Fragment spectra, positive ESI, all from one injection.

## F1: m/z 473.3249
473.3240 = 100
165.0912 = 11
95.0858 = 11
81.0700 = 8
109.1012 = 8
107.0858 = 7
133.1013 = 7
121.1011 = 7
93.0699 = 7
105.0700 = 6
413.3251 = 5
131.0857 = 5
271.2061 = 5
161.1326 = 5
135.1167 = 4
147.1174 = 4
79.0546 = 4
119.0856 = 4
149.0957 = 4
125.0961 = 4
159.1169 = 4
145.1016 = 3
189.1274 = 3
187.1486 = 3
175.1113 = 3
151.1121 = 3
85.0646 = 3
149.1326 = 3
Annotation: Low-mass fragments fit 165.0912 C10H13O2+, 161.1326 C12H17+, 159.1169 C12H15+, 151.1121 C10H15O+, 149.1326 C11H17+, 147.1174 C11H15+, 145.1016 C11H13+, 135.1167 C10H15+, 133.1013 C10H13+, 131.0857 C10H11+, 125.0961 C8H13O+, 119.0856 C9H11+, 109.1012 C8H13+, 107.0858 C8H11+, 105.0700 C8H9+, 95.0858 C7H11+, 93.0699 C7H9+, 85.0646 C5H9O+, 81.0700 C6H9+, 79.0546 C6H7+. Retention time: 3.1 min.

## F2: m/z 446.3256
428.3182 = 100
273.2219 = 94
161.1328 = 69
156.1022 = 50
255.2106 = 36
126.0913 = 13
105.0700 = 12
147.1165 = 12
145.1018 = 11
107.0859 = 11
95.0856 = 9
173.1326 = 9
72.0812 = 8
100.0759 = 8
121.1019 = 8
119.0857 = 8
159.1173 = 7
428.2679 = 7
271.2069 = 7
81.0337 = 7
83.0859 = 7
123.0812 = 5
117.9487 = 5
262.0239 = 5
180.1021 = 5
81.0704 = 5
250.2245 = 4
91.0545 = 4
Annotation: Composition C27H44NO4+; not identified further. Class: Steroids and steroid derivatives. Retention time: 2.8 min.
Assigned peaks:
- m/z 72.0812 C4H10N+
- m/z 81.0337 C5H5O+
- m/z 81.0704 C6H9+
- m/z 83.0859 C6H11+
- m/z 91.0545 C7H7+
- m/z 95.0856 C7H11+
- m/z 100.0759 C5H10NO+
- m/z 105.0700 C8H9+
- m/z 107.0859 C8H11+
- m/z 119.0857 C9H11+
- m/z 123.0812 C8H11O+
- m/z 126.0913 C7H12NO+
- m/z 145.1018 C11H13+
- m/z 147.1165 C11H15+
- m/z 156.1022 C8H14NO2+
- m/z 159.1173 C12H15+
- m/z 161.1328 C12H17+
- m/z 173.1326 C13H17+
- m/z 180.1021 C10H14NO2+
- m/z 255.2106 C19H27+ (loss of C8H17NO4)
- m/z 271.2069 C19H27O+ (loss of C8H17NO3)
- m/z 273.2219 C19H29O+ (loss of C8H15NO3)

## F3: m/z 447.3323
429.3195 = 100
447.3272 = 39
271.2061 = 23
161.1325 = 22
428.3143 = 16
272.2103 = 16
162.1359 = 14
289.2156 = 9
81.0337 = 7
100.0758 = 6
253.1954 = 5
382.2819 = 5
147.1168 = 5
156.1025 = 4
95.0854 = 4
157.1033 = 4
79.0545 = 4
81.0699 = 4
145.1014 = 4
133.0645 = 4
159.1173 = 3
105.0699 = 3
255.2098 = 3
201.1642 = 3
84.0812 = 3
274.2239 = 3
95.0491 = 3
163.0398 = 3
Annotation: Tentative composition C27H44NO4+. The selected precursor is its M+1 isotope peak. Retention time: 2.6 min.

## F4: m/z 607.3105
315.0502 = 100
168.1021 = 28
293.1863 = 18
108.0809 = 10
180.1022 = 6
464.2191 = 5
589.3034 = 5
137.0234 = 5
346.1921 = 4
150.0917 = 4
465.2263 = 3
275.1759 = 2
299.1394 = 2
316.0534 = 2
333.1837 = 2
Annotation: Low-mass fragments fit 108.0809 C7H10N+. Retention time: 2.8 min.

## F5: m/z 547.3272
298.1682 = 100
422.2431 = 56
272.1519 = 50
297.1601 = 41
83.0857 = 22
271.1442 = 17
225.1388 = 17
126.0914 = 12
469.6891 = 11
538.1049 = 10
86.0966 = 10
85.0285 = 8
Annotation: Low-mass fragments fit 126.0914 C7H12NO+, 86.0966 C5H12N+, 85.0285 C4H5O2+, 83.0857 C6H11+. Retention time: 2.5 min.

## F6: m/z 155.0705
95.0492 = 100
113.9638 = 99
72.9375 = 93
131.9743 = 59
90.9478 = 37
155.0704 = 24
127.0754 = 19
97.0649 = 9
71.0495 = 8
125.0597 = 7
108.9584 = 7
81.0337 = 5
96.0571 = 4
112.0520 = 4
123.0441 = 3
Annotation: Composition C8H11O3+; not identified further. Some main peaks are unassigned, so the spectrum may be mixed. Retention time: 2.5 min.

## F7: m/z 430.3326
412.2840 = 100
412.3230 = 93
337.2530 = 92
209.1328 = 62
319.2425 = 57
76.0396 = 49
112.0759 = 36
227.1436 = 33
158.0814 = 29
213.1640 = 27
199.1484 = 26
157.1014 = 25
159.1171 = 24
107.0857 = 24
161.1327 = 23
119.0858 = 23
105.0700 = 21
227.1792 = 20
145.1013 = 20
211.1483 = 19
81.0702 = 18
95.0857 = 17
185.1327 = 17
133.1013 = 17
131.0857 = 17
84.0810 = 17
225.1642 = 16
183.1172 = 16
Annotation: Tentative composition C27H44NO3+. Retention time: 2.9 min.
Assigned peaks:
- m/z 76.0396 C2H6NO2+
- m/z 81.0702 C6H9+
- m/z 84.0810 C5H10N+
- m/z 95.0857 C7H11+
- m/z 105.0700 C8H9+
- m/z 107.0857 C8H11+
- m/z 112.0759 C6H10NO+
- m/z 119.0858 C9H11+
- m/z 131.0857 C10H11+
- m/z 133.1013 C10H13+
- m/z 145.1013 C11H13+
- m/z 157.1014 C12H13+
- m/z 158.0814 C7H12NO3+
- m/z 159.1171 C12H15+
- m/z 161.1327 C12H17+
- m/z 183.1172 C14H15+
- m/z 185.1327 C14H17+
- m/z 199.1484 C15H19+
- m/z 209.1328 C16H17+
- m/z 211.1483 C16H19+
- m/z 213.1640 C16H21+
- m/z 225.1642 C17H21+
- m/z 227.1436 C16H19O+
- m/z 227.1792 C17H23+
- m/z 319.2425 C24H31+ (loss of C3H13NO3)
- m/z 337.2530 C24H33O+ (loss of C3H11NO2)

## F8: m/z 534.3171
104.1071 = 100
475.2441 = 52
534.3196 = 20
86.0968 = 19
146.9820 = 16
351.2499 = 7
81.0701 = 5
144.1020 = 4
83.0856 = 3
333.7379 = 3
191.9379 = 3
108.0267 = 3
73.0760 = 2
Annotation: A weak lead: LPC 16:0;O, C24H50NO8P, [M+Na]+. Retention time: 3.2 min.
Assigned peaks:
- m/z 81.0701 C6H9+
- m/z 86.0968 C5H12N+
- m/z 104.1071 C5H14NO+
- m/z 144.1020 C7H14NO2+
- m/z 146.9820 C2H5NaO4P+
- m/z 351.2499 C19H36NaO4+ (loss of C5H14NO4P)
- m/z 475.2441 C21H41NaO8P+ (loss of C3H9N)
- m/z 534.3196 precursor

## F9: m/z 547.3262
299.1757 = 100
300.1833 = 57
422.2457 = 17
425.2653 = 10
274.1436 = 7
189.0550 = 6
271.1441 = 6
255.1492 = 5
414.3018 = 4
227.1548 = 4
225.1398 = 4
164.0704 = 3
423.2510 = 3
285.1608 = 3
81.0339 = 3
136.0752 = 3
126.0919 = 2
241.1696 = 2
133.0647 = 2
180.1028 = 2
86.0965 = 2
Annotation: Likely formula C32H42N4O4 ([M+H]+, ion C32H43N4O4+). Retention time: 2.7 min.
Assigned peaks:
- m/z 189.0550 C11H9O3+
- m/z 255.1492 C16H19N2O+
- m/z 271.1441 C16H19N2O2+
- m/z 274.1436 C16H20NO3+
- m/z 299.1757 C18H23N2O2+
- m/z 300.1833 C18H24N2O2+•
- m/z 414.3018 C26H40NO3+ (loss of C6H3N3O)

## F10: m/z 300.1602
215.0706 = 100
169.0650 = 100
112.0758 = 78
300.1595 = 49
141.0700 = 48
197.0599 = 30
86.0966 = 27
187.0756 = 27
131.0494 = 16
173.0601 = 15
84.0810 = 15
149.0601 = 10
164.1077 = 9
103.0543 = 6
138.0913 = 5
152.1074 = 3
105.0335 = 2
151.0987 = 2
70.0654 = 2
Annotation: [M+H]+ of C18H21NO3; best candidate, uncertain: O=C(C=CC=CC=Cc1ccc(O)c(O)c1)N1CCCCC1. Retention time: 3.0 min.
Candidates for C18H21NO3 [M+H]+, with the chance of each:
- O=C(C=CC=CC=Cc1ccc(O)c(O)c1)N1CCCCC1, p=0.54
- none of these, p=0.46
Assigned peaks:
- m/z 84.0810 C5H10N+
- m/z 86.0966 C5H12N+
- m/z 103.0543 C8H7+ (loss of C10H15NO3)
- m/z 112.0758 C6H10NO+ (loss of C12H12O2)
- m/z 131.0494 C9H7O+ (loss of C9H15NO2)
- m/z 138.0913 C8H12NO+ (loss of C10H10O2)
- m/z 141.0700 C11H9+ (loss of C7H13NO3)
- m/z 149.0601 C9H9O2+ (loss of C9H13NO)
- m/z 164.1077 C10H14NO+ (loss of C8H8O2)
- m/z 169.0650 C12H9O+ (loss of C6H13NO2)
- m/z 173.0601 C11H9O2+ (loss of C7H13NO)
- m/z 187.0756 C12H11O2+ (loss of C6H11NO)
- m/z 197.0599 C13H9O2+ (loss of C5H13NO)
- m/z 215.0706 C13H11O3+ (loss of C5H11N)
- m/z 300.1595 precursor

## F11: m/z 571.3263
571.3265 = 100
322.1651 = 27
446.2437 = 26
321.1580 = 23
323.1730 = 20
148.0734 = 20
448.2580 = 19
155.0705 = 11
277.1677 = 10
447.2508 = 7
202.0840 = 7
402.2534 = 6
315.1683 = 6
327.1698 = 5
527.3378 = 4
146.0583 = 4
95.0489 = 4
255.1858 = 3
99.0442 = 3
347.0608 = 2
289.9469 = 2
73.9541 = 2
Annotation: Tentative composition C32H44N4NaO4+. Retention time: 2.8 min.
Assigned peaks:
- m/z 95.0489 C6H7O+
- m/z 99.0442 C5H7O2+
- m/z 146.0583 C7H9NNaO+
- m/z 148.0734 C7H11NNaO+
- m/z 155.0705 C8H11O3+
- m/z 202.0840 C10H13NNaO2+
- m/z 255.1858 C17H23N2+
- m/z 277.1677 C17H22N2Na+
- m/z 315.1683 C16H24N2NaO3+
- m/z 321.1580 C18H22N2NaO2+
- m/z 323.1730 C18H24N2NaO2+
- m/z 327.1698 C19H23N2O3+
- m/z 446.2437 C27H32N3O3+ (loss of C5H12NNaO)
- m/z 447.2508 C27H36NaO4+ (loss of C5H8N4)
- m/z 448.2580 C25H35N3NaO3+ (loss of C7H9NO)
- m/z 527.3378 C31H44N4NaO2+ (loss of CO2)
- m/z 571.3265 precursor

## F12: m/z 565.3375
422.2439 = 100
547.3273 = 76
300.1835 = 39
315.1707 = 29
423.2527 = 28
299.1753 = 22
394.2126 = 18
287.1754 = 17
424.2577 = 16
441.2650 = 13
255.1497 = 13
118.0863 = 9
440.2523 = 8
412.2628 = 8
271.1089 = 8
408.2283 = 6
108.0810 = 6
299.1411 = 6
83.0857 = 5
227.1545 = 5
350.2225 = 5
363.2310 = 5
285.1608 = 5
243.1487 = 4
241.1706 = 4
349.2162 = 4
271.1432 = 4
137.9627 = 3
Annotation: Neutral losses: H2O to 547.3273. Low-mass fragments fit 118.0863 C5H12NO2+, 108.0810 C7H10N+, 83.0857 C6H11+. Candidate ion formulas, none certain: C30H46N4NaO5+, score 0.19. Retention time: 2.5 min.

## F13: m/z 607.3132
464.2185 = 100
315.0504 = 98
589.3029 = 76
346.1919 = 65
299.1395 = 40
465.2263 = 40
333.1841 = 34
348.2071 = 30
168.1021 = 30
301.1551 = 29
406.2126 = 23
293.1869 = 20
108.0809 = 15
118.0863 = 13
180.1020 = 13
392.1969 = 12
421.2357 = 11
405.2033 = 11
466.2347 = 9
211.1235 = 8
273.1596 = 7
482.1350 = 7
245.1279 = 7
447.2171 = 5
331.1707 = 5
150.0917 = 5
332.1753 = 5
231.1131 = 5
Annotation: Likely formula C33H42N4O7 ([M+H]+, ion C33H43N4O7+). Retention time: 2.8 min.
Assigned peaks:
- m/z 108.0809 C7H10N+
- m/z 118.0863 C5H12NO2+
- m/z 150.0917 C9H12NO+
- m/z 168.1021 C9H14NO2+
- m/z 180.1020 C10H14NO2+
- m/z 211.1235 C14H15N2+
- m/z 231.1131 C13H15N2O2+
- m/z 245.1279 C14H17N2O2+
- m/z 273.1596 C16H21N2O2+
- m/z 293.1869 C16H25N2O3+
- m/z 299.1395 C17H19N2O3+
- m/z 301.1551 C17H21N2O3+
- m/z 315.0504 C16H11O7+
- m/z 331.1707 C23H23O2+
- m/z 332.1753 C21H22N3O+
- m/z 333.1841 C21H23N3O+•
- m/z 346.1919 C22H24N3O+
- m/z 348.2071 C22H26N3O+
- m/z 392.1969 C23H26N3O3+
- m/z 405.2033 C21H29N2O6+
- m/z 406.2126 C24H28N3O3+
- m/z 421.2357 C25H31N3O3+•
- m/z 447.2171 C28H31O5+ (loss of C5H12N4O2)
- m/z 464.2185 C26H30N3O5+ (loss of C7H13NO2)
- m/z 466.2347 C26H32N3O5+ (loss of C7H11NO2)
- m/z 589.3029 C33H41N4O6+ (loss of H2O)

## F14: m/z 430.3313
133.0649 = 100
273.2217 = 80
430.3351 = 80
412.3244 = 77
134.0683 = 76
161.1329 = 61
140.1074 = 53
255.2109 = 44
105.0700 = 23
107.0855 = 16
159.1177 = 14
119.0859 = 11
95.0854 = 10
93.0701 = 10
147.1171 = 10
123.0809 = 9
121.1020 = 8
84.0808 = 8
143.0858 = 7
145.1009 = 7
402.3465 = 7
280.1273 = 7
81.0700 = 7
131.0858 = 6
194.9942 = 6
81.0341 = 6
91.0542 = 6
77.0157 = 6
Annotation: Low-mass fragments fit 161.1329 C12H17+, 147.1171 C11H15+, 145.1009 C11H13+, 143.0858 C11H11+, 140.1074 C8H14NO+, 131.0858 C10H11+, 123.0809 C8H11O+, 119.0859 C9H11+, 107.0855 C8H11+, 105.0700 C8H9+, 95.0854 C7H11+, 93.0701 C7H9+, 91.0542 C7H7+, 84.0808 C5H10N+, 81.0700 C6H9+, 81.0341 C5H5O+. Retention time: 3.1 min.

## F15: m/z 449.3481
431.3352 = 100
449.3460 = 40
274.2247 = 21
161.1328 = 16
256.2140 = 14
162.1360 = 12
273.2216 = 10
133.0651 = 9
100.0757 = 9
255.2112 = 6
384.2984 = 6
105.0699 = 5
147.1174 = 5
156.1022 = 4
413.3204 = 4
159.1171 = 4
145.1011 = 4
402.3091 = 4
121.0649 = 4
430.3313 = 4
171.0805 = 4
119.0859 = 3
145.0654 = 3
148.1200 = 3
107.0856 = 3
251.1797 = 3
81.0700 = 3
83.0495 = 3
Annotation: Low-mass fragments fit 161.1328 C12H17+, 147.1174 C11H15+, 105.0699 C8H9+, 100.0757 C5H10NO+. Retention time: 2.6 min.

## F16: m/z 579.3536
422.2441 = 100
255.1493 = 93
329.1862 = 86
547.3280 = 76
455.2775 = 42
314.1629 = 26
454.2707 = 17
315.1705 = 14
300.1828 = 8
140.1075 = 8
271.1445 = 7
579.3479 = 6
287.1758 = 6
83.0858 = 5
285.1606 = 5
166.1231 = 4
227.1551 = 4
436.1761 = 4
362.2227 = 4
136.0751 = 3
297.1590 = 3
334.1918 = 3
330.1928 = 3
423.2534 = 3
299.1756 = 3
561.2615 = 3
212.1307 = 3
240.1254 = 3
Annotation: Likely formula C33H46N4O5 ([M+H]+, ion C33H47N4O5+). Class: Tetrapyrroles and derivatives. Retention time: 2.7 min.
Assigned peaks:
- m/z 83.0858 C6H11+
- m/z 140.1075 C8H14NO+
- m/z 166.1231 C10H16NO+
- m/z 227.1551 C15H19N2+
- m/z 255.1493 C16H19N2O+
- m/z 271.1445 C16H19N2O2+
- m/z 285.1606 C17H21N2O2+
- m/z 287.1758 C17H23N2O2+
- m/z 314.1629 C18H22N2O3+•
- m/z 315.1705 C18H23N2O3+
- m/z 329.1862 C19H25N2O3+
- m/z 422.2441 C25H32N3O3+ (loss of C8H15NO2)
- m/z 454.2707 C26H36N3O4+ (loss of C7H11NO)
- m/z 455.2775 C26H37N3O4+•
- m/z 547.3280 C32H43N4O4+ (loss of CH4O)

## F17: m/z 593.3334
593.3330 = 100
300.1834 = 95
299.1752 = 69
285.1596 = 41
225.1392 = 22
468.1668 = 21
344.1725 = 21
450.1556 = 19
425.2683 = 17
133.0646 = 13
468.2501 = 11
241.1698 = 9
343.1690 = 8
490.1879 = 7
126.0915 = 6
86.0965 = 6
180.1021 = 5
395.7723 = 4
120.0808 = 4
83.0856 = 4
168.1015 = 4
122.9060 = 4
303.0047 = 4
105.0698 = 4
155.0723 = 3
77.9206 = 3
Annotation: Tentative composition C33H45N4O6+. Retention time: 2.5 min.
Candidates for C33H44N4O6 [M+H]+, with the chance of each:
- CCC1=C(C)C(Cc2[nH]c(C=C3N=C(CC4NC(=O)C(C)C4CC)C(C)=C3CCC(=O)O)c(CCC(=O)O)c2C)NC1=O (in silico), p=0.17
- none of these, p=0.83
Assigned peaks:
- m/z 83.0856 C6H11+
- m/z 86.0965 C5H12N+
- m/z 120.0808 C8H10N+
- m/z 126.0915 C7H12NO+
- m/z 133.0646 C9H9O+
- m/z 168.1015 C9H14NO2+
- m/z 180.1021 C10H14NO2+
- m/z 225.1392 C15H17N2+
- m/z 241.1698 C16H21N2+
- m/z 285.1596 C17H21N2O2+
- m/z 299.1752 C18H23N2O2+
- m/z 300.1834 C18H24N2O2+•
- m/z 343.1690 C24H23O2+
- m/z 344.1725 C19H24N2O4+•
- m/z 425.2683 C27H37O4+ (loss of C6H8N4O2)
- m/z 468.2501 C26H34N3O5+ (loss of C7H11NO)
- m/z 593.3330 precursor

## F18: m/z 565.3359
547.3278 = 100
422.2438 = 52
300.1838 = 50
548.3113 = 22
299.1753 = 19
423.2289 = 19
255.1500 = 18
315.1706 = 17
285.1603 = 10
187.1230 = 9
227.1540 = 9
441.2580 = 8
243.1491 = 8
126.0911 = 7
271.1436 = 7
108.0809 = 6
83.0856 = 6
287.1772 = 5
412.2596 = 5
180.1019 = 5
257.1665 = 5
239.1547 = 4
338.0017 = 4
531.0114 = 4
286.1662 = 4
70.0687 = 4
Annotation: Low-mass fragments fit 126.0911 C7H12NO+, 108.0809 C7H10N+, 83.0856 C6H11+. Candidate ion formulas, none certain: C30H46N4NaO5+, score 0.43. Retention time: 2.6 min.

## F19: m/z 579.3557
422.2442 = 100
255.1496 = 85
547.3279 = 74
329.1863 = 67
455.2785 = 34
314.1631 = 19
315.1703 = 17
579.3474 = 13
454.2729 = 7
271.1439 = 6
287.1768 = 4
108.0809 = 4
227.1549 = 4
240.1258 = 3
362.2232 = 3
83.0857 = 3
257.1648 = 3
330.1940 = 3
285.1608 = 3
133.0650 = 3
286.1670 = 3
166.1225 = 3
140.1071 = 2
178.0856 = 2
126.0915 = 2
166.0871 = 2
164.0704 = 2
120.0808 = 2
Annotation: Likely formula C33H46N4O5 ([M+H]+, ion C33H47N4O5+). Class: Tetrapyrroles and derivatives. Retention time: 2.9 min.
Assigned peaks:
- m/z 255.1496 C16H19N2O+
- m/z 271.1439 C16H19N2O2+
- m/z 314.1631 C18H22N2O3+•
- m/z 315.1703 C18H23N2O3+
- m/z 329.1863 C19H25N2O3+
- m/z 422.2442 C25H32N3O3+ (loss of C8H15NO2)
- m/z 547.3279 C32H43N4O4+ (loss of CH4O)

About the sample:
Listed for the study as a whole: Homo sapiens, Solanum lycopersicum
MS platform: Q Exactive
Extract: 70/30 methanol/water, SPE
Group: mixture percent fecal 1_fecal 2_tomato_serum: 0_50_0_50
Method: C18-RTshift chromatography, positive mode, Q Exactive
Material: mixture of extracts
Title: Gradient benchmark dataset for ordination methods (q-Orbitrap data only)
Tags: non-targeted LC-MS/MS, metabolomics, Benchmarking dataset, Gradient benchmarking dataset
